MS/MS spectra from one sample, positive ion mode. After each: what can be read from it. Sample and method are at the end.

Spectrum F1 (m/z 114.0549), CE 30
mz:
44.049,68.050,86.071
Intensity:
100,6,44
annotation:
C2H6N+ (C3H2O2 lost),C4H6N+ (CH2O2 lost),-
Assignment: C5H8NO2+; most likely C5H7NO2 as [M+H]+. No structure assigned. Likely class: Carboxylic acids and derivatives. (p = 0.85).
Chance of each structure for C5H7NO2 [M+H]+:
- Propargylglycine, C#CCC(N)C(=O)O 0.12
- 2,5-Dihydro-1H-pyrrole-2-carboxylic acid, O=C(O)C1C=CCN1 0.12
- Acetic acid, 2-(prop-2-ynylamino)-, C#CCNCC(=O)O 0.08
- something else 0.68

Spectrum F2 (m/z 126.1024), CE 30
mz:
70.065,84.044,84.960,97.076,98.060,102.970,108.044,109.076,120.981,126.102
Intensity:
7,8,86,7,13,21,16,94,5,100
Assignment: Ion formula C6H12N3+; adduct and structure open. Possibly formed in the source.

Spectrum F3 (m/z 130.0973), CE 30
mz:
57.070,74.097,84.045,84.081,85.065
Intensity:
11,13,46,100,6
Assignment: Ion formula C5H12N3O+; adduct and structure open. Possibly formed in the source.

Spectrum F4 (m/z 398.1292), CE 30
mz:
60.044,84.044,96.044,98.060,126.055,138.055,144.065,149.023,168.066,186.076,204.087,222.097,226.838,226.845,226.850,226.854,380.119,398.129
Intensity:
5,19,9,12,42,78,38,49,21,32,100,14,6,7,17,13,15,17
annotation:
C2H6NO+,C4H6NO+,C5H6NO+,C5H8NO+,C6H8NO2+,C7H8NO2+,C6H10NO3+,C8H5O3+,C8H10NO3+,C8H12NO4+,C8H14NO5+,C8H16NO6+,-,-,-,-,C14H22NO11+ (H2O lost),precursor
Assignment: Tentatively beta-GlcpA-(1->3)-GalpNAc, CC(=O)NC1C(O)OC(CO)C(O)C1OC1OC(C(=O)O)C(O)C(O)C1O or a related isomer (C14H23NO12, [M+H]+). (p = 0.55).
Chance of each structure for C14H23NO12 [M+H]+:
- beta-GlcpA-(1->3)-GalpNAc, CC(=O)NC1C(O)OC(CO)C(O)C1OC1OC(C(=O)O)C(O)C(O)C1O 0.55
- alpha-GlcNAc-(1->4)-GlcA, CC(=O)NC1C(OC2C(C(=O)O)OC(O)C(O)C2O)OC(CO)C(O)C1O 0.04
- something else 0.41

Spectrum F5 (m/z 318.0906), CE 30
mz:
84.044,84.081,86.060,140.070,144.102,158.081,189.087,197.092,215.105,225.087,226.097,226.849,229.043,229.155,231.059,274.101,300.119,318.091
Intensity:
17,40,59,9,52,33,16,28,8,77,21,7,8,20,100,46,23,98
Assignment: Neutral losses: CO2 to 274.101. Low-mass fragments fit 140.070 C7H10NO2+, 86.060 C4H8NO+, 84.081 C5H10N+, 84.044 C4H6NO+. Often a marker: 84.081 (lysine or pipecolate immonium), 84.044 (glutamate or glutamine fragment); isomers are possible.

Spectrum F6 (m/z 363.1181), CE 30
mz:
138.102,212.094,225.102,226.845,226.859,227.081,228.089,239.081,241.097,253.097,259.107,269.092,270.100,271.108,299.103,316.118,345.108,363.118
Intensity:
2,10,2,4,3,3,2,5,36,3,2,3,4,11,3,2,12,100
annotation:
-,C13H12N2O+•,C14H13N2O+,-,-,C13H11N2O2+,-,C14H11N2O2+,C14H13N2O2+,C15H13N2O2+,C14H15N2O3+,C15H13N2O3+ (C2H6O4 lost),-,C15H15N2O3+ (C2H4O4 lost),C16H15N2O4+ (CH2O2 + H2O lost),-,C17H17N2O6+ (H2O lost),precursor
Assignment: C17H19N2O7+; most likely C17H18N2O7 as [M+H]+. No structure assigned. (p = 0.85).
Chance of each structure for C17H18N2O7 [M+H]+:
- COc1ccc2c(c1)[nH]c1c(C(O)C(O)C(O)C(O)C(=O)O)nccc12 (in silico) 0.11
- something else 0.89

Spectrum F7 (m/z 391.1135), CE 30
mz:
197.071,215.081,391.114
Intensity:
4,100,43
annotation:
C12H9N2O+,C12H11N2O2+,precursor
Assignment: C18H19N2O8+; most likely C18H18N2O8 as [M+H]+. No structure assigned. (p = 0.84).

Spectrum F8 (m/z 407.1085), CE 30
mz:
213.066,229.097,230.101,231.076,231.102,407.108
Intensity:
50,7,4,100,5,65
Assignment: Neutral losses: C6H8O6 to 231.076. Candidate ion formulas, none certain: C18H19N2O9+ (score 0.90, explains 82%). The first would be C18H18N2O9 as [M+H]+. If C18H19N2O9+: fragments: 231.102 C14H15O3+, 231.076 C12H11N2O3+, 229.097 C13H13N2O2+, 213.066 C12H9N2O2+.

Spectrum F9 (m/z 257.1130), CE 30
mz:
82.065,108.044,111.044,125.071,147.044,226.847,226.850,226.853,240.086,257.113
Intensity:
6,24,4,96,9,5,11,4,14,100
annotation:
C5H8N+,C6H6NO+,C6H7O2+,C6H9N2O+,C9H7O2+,-,-,-,C11H14NO5+ (NH3 lost),precursor
Assignment: Tentatively 1-(beta-Ribofuranosyl)-1,4-dihydronicotinamide, NC(=O)C1=CN(C2OC(CO)C(O)C2O)C=CC1 (C11H16N2O5, [M+H]+). (p = 0.52).
Chance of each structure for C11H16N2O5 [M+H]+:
- 1-(beta-Ribofuranosyl)-1,4-dihydronicotinamide, NC(=O)C1=CN(C2OC(CO)C(O)C2O)C=CC1 0.52
- NC(=O)C1=CN(C2(O)COC(CO)C2O)C=CC1 0.03
- something else 0.45

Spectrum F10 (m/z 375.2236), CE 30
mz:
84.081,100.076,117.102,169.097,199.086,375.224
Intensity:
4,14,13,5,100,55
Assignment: Candidate ion formulas, none certain: C16H31N4O6+ (score 0.52, explains 91%). The first would be C16H30N4O6 as [M+H]+. If C16H31N4O6+: peaks explained: 199.086 C12H11N2O+, 169.097 C8H13N2O2+, 117.102 C5H13N2O+, 100.076 C5H10NO+, 84.081 C5H10N+.

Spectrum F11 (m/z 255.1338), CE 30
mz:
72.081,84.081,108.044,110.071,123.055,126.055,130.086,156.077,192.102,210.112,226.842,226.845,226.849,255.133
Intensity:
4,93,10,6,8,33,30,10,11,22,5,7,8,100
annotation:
C4H10N+,C5H10N+,C6H6NO+,-,C6H7N2O+,C6H8NO2+,C6H12NO2+,-,C11H14NO2+ (CH5NO2 lost),C11H16NO3+ (CH3NO lost),-,-,-,precursor
Assignment: C12H19N2O4+; most likely C12H18N2O4 as [M+H]+. No structure assigned. (p = 0.70).
Chance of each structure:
- NC(CCCC[n+]1cc(O)cc(CO)c1)C(=O)O as [M]+ 0.12
- Pyridosine, Cc1cc(=O)c(O)cn1CCCCC(N)C(=O)O as [M+H]+ 0.10
- Cc1c(O)c(=O)ccn1CCCCC(N)C(=O)O as [M+H]+ 0.04
- something else 0.74

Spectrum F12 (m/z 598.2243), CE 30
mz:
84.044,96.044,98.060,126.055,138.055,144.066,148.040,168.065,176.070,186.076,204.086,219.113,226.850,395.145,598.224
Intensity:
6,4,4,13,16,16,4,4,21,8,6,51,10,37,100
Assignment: Neutral losses: C8H13NO5 to 395.145. Low-mass fragments fit 168.065 C8H10NO3+, 144.066 C6H10NO3+, 138.055 C7H8NO2+, 126.055 C6H8NO2+, 98.060 C5H8NO+, 96.044 C5H6NO+, 84.044 C4H6NO+. Candidate ion formulas, none certain: C26H36N3O13+ (score 0.37, explains 93%).

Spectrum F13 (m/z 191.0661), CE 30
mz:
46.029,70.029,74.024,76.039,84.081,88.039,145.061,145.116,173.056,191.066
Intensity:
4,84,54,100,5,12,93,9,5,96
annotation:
CH4NO+,C3H4NO+,C2H4NO2+,C2H6NO2+,C5H10N+,C3H6NO2+,C5H9N2O3+ (CH2O2 lost),-,C6H9N2O4+ (H2O lost),precursor
Assignment: Tentatively H-ASP(GLY-OH)-OH, NC(CC(=O)NCC(=O)O)C(=O)O (C6H10N2O5, [M+H]+). (p = 0.56).
Chance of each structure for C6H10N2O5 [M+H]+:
- H-ASP(GLY-OH)-OH, NC(CC(=O)NCC(=O)O)C(=O)O 0.56
- NC(CC(=O)O)C(=O)NCC(=O)O 0.08
- something else 0.36

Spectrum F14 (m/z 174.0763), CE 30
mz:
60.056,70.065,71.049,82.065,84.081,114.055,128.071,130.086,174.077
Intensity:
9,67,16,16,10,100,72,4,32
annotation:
-,C4H8N+,C4H7O+,C5H8N+ (C2H4O4 lost),C5H10N+ (C2H2O4 lost),C5H8NO2+ (C2H4O2 lost),C6H10NO2+ (CH2O2 lost),C6H12NO2+ (CO2 lost),precursor
Assignment: C7H12NO4+; most likely C7H11NO4 as [M+H]+. No structure assigned. (p = 0.86).

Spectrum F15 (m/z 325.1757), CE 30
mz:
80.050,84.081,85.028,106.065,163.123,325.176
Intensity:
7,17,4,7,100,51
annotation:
C5H6N+,C5H10N+,C4H5O2+,C7H8N+,C10H15N2+,precursor
Assignment: Tentatively CN1CCCC1c1ccc[n+](C2OC(CO)C(O)C(O)C2O)c1 (C16H25N2O5, [M]+). (p = 0.66).
Chance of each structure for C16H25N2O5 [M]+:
- CN1CCCC1c1ccc[n+](C2OC(CO)C(O)C(O)C2O)c1 0.66
- something else 0.34

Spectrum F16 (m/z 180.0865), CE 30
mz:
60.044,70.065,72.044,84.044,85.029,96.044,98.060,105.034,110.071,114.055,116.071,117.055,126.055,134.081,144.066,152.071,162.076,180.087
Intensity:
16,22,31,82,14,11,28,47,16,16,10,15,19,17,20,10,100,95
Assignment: Neutral losses: H2O to 162.076, 2 H2O to 144.066, CH2O2 to 134.081, 3 H2O to 126.055. Low-mass fragments fit 162.076 C6H12NO4+, 134.081 C5H12NO3+, 117.055 C5H9O3+, 116.071 C5H10NO2+, 114.055 C5H8NO2+, 110.071 C5H8N3+, 72.044 C3H6NO+, 70.065 C4H8N+, 60.044 C2H6NO+. Often a marker: 110.071 (histidine immonium), 70.065 (proline immonium); isomers are possible.

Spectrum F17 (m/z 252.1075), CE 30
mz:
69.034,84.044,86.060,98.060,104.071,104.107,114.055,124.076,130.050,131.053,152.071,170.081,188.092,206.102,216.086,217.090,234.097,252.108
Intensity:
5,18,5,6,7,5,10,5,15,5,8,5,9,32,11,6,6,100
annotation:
C4H5O+,C4H6NO+,C4H8NO+,C5H8NO+,C4H10NO2+,C5H14NO+,C5H8NO2+,C7H10NO+,C5H8NO3+,-,C8H10NO2+,C8H12NO3+ (CH6O4 lost),C8H14NO4+ (CH2O2 + H2O lost),C8H16NO5+ (CH2O2 lost),C9H14NO5+ (2 H2O lost),-,C9H16NO6+ (H2O lost),precursor
Assignment: Tentatively O=C(O)CCC(NCC(O)C(O)CO)C(=O)O (C9H17NO7, [M+H]+). (p = 0.60).
Chance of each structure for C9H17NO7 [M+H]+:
- O=C(O)CCC(NCC(O)C(O)CO)C(=O)O 0.60
- something else 0.40

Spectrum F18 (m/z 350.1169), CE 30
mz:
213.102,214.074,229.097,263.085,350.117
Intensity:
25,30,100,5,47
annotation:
C13H13N2O+,C12H10N2O2+•,C13H13N2O2+,C13H15N2O2S+ (C3H5NO2 lost),precursor
Assignment: C16H20N3O4S+; most likely C16H19N3O4S as [M+H]+. No structure assigned. (p = 0.73).

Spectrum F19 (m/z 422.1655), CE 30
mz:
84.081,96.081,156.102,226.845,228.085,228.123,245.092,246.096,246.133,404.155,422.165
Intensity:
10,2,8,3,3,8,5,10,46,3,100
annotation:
C5H10N+,C6H10N+,C8H14NO2+,-,-,C11H18NO4+,-,-,C11H20NO5+,C17H26NO10+ (H2O lost),precursor
Assignment: Tentative composition C17H28NO11+. Likely class: Organooxygen compounds. (p = 0.89).

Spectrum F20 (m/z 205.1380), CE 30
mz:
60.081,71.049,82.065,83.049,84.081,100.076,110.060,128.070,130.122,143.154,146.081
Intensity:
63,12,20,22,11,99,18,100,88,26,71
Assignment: Low-mass fragments fit 143.154 C8H19N2+, 130.122 C7H16NO+, 100.076 C5H10NO+, 84.081 C5H10N+, 71.049 C4H7O+, 60.081 C3H10N+.

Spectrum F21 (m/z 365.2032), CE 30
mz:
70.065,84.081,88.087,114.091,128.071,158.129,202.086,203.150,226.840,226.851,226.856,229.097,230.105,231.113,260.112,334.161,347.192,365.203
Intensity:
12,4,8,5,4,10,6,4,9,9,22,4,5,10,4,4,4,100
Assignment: Neutral losses: CH5N to 334.161, C6H10O5 to 203.150. Low-mass fragments fit 158.129 C7H16N3O+, 128.071 C6H10NO2+, 114.091 C6H12NO+, 88.087 C3H10N3+, 84.081 C5H10N+, 70.065 C4H8N+. Often a marker: 84.081 (lysine or pipecolate immonium), 70.065 (proline immonium); isomers are possible.

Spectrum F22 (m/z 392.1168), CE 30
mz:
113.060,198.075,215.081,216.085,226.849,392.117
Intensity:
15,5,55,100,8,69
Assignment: Tentative composition C18H19N2O8+. What was isolated is the M+1 isotope of that ion.

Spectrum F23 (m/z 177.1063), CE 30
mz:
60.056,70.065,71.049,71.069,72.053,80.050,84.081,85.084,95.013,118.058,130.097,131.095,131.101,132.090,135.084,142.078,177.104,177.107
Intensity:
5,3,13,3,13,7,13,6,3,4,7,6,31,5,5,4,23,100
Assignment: Ion formula C6H14N3O3+; adduct and structure open. What was isolated is the M+1 isotope of that ion.

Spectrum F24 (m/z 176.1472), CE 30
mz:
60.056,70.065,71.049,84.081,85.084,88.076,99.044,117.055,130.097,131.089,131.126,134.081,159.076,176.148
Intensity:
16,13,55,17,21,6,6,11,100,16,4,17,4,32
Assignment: Tentative composition C8H19N2O2+. What was isolated is the M+1 isotope of that ion.

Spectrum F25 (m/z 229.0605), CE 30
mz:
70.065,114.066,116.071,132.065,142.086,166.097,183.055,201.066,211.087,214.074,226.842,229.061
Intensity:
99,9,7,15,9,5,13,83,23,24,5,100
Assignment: C12H9N2O3+; most likely C12H8N2O3 as [M+H]+. No structure assigned.
